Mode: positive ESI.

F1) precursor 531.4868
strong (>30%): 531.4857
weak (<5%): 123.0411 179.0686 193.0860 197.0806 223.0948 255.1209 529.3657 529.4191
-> Ion formula C32H64N2NaO2+; adduct and structure open. This ion alone may not settle the call. Retention time: 678 s.

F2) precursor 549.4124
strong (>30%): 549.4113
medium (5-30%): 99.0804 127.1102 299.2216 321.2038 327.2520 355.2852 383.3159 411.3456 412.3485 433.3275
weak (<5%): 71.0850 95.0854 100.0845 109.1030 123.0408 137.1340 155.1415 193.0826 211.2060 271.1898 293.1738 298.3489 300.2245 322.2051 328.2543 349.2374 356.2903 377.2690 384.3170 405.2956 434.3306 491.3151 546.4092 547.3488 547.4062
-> Peaks explained: 433.3275 C25H46NaO4+, 383.3159 C23H43O4+, 355.2852 C21H39O4+, 321.2038 C17H30NaO4+, 299.2216 C17H31O4+, 99.0804 C6H11O+. Tentative composition C31H58NaO6+. Retention time: 681 s.

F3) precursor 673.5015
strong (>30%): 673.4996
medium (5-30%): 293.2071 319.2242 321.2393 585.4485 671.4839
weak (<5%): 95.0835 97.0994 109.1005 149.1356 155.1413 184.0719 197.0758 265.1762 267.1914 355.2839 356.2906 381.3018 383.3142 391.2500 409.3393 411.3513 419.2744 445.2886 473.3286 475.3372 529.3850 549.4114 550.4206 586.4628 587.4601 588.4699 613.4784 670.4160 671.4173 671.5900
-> Losses from the precursor: C2H4O2 to 613.4784. Tentative composition C39H70NaO7+. A better scan would help confirm this. Retention time: 681 s.

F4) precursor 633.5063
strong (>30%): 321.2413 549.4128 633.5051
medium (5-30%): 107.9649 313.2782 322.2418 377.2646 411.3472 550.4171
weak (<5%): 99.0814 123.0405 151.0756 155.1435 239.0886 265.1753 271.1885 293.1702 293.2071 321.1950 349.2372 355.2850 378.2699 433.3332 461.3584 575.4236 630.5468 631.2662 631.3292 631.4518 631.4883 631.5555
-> Likely formula C37H70O6 ([M+Na]+, ion C37H70NaO6+). Class: Glycerolipids. A better scan would help confirm this. Estimated probability 0.70. Retention time: 683 s.

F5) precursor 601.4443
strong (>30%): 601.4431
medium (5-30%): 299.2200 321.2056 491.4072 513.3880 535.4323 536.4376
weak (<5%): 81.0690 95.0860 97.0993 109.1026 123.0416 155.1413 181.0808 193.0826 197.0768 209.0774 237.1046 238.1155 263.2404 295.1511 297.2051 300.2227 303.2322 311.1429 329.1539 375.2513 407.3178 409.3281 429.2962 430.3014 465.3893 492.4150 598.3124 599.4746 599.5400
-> Tentative composition C35H62NaO6+. Retention time: 691 s.

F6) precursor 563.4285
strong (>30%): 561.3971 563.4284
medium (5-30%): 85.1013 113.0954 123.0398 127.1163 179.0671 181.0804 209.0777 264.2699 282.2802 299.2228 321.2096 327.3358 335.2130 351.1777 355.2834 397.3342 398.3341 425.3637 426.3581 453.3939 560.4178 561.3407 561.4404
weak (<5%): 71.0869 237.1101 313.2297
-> Peaks explained: 453.3939 C28H53O4+, 425.3637 C26H49O4+, 299.2228 C17H31O4+. Tentative composition C32H60NaO6+. Retention time: 698 s.

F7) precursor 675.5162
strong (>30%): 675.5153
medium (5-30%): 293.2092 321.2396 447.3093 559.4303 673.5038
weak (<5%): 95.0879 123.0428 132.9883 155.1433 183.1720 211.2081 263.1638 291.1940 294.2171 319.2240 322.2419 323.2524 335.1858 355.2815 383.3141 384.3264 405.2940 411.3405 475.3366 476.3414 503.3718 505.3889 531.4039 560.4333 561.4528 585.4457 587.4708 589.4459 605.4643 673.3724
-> Tentative composition C39H72NaO7+. A better scan would help confirm this. Retention time: 702 s.

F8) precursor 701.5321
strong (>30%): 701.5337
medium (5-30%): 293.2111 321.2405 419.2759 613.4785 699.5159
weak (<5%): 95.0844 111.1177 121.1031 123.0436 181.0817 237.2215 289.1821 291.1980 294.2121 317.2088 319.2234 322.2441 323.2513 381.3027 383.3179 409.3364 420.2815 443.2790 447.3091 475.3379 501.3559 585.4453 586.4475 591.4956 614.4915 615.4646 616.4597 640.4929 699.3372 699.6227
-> Tentative composition C41H74NaO7+. A better scan would help confirm this. Estimated probability 0.80. Retention time: 707 s.

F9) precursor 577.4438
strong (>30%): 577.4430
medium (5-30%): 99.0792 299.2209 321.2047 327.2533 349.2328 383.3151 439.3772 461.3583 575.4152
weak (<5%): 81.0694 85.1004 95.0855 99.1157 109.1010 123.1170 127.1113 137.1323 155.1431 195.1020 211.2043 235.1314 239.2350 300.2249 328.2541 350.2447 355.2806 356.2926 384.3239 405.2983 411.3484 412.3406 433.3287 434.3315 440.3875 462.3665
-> Peaks explained: 383.3151 C23H43O4+, 327.2533 C19H35O4+. Tentative composition C33H62NaO6+. Retention time: 714 s.

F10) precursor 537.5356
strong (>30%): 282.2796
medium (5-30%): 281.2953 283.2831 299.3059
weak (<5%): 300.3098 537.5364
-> [M+H]+ of C34H68N2O2; a weak lead is N-[2-(hexadecanoylamino)ethyl]hexadecanamide, CCCCCCCCCCCCCCCC(=O)NCCNC(=O)CCCCCCCCCCCCCCC or something close to it. Class: Fatty Acyls. Estimated probability 0.68. Retention time: 730 s.
Candidates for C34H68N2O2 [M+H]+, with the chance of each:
  N-[2-(hexadecanoylamino)ethyl]hexadecanamide, CCCCCCCCCCCCCCCC(=O)NCCNC(=O)CCCCCCCCCCCCCCC 0.68
  other 0.32

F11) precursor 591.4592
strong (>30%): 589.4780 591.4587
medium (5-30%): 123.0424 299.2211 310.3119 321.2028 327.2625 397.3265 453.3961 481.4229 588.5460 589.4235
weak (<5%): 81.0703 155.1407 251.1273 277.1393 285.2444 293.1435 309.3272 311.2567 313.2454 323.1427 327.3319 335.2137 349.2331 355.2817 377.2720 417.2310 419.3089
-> Tentative composition C34H64NaO6+. Retention time: 734 s.

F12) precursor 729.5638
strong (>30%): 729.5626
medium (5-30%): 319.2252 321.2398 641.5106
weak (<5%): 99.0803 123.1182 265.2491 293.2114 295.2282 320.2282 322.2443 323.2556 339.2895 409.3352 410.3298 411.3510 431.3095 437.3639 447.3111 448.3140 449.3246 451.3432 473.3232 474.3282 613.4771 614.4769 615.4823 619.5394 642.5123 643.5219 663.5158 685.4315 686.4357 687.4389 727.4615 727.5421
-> Tentative composition C43H78NaO7+. Retention time: 752 s.

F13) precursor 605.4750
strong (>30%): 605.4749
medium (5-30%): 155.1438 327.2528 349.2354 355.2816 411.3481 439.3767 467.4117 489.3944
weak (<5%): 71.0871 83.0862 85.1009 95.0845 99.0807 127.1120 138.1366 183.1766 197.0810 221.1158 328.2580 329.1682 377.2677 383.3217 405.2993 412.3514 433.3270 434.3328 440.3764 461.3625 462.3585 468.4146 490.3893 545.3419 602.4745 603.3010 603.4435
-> Ion formula C35H66NaO6+; adduct and structure open. A better scan would help confirm this. Retention time: 755 s.

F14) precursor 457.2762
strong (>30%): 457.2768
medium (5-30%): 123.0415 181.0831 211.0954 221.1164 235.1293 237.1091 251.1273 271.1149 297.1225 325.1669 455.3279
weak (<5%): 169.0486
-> Tentative composition C22H42NaO8+. A better scan would help confirm this. Estimated probability 0.68. Retention time: 756 s.

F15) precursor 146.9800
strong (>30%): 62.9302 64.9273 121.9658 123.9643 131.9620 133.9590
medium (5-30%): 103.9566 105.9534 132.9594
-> Reads as inorganic or metal-containing ion. Estimated probability 0.80. Retention time: 756 s.

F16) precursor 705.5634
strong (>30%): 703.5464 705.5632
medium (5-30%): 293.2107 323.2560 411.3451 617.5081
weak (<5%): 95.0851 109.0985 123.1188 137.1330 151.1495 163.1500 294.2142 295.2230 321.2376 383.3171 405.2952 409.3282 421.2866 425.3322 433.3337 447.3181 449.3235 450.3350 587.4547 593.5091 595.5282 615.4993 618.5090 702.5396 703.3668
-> Tentative composition C41H78NaO7+. A better scan would help confirm this. Retention time: 757 s.

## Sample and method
Source given for the study: food metagenome
MS platform: maXis
Preparation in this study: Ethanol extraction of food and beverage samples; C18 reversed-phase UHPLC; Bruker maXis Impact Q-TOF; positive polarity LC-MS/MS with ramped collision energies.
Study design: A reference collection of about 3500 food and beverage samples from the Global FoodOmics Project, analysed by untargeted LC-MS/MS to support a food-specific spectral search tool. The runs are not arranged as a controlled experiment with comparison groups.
Material: food and beverage
Extract: ethanol
Method: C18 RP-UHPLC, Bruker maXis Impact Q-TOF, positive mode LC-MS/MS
Dataset: Global Foodomics dataset 3500
Accession: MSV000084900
